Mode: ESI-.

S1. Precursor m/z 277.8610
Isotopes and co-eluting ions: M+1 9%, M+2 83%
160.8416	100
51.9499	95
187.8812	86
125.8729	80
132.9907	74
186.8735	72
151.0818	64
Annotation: Reads as inorganic or metal-containing ion. Eluted at 2.3 min. Collision energy 35.

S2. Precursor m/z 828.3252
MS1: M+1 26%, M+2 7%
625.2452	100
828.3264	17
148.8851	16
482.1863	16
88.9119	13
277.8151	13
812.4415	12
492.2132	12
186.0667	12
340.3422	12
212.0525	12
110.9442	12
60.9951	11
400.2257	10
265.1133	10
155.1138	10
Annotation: Likely formula C32H53N7O17 ([M+Na-2H]-, ion C32H51N7NaO17-). This ion alone may not settle the call. Eluted at 4.6 min. Collision energy 35.
Peak formulas, by exact mass: 186.0667 = C10H8N3O-; 212.0525 = C4H10N3O7-; 265.1133 = C6H18N4NaO6-; 492.2132 = C27H33NaO7-•; 828.3264 = precursor

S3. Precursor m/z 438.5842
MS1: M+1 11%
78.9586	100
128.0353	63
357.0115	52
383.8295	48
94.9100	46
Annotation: Reads as inorganic or metal-containing ion. Eluted at 6.8 min. Collision energy 35.

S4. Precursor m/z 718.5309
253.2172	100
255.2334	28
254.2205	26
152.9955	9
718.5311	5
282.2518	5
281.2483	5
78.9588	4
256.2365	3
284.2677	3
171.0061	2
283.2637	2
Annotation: Likely the lipid PE 34:1 (C39H76NO8P, [M-H]-). What was isolated is the M+2 isotope of that ion. The spectrum may be mixed. Eluted at 10.5 min. Collision energy 35.

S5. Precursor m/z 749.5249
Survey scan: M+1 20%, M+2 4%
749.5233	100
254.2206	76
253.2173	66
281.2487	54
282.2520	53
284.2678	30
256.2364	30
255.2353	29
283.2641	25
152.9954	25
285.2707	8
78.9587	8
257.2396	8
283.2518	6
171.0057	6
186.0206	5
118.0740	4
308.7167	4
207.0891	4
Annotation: Ion formula probably C40H76O10P-. What was isolated is the M+2 isotope of that ion. Eluted at 11.2 min. Collision energy 35.

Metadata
Sample origin: Vibrio cholerae
MS platform: Thermo Fusion Orbitrap
Study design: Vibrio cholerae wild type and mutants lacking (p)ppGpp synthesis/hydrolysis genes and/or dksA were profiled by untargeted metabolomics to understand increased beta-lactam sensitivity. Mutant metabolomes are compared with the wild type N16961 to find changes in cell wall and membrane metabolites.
Material: bacterial cells
Strain: N16961 background
Method: rp neg
Study: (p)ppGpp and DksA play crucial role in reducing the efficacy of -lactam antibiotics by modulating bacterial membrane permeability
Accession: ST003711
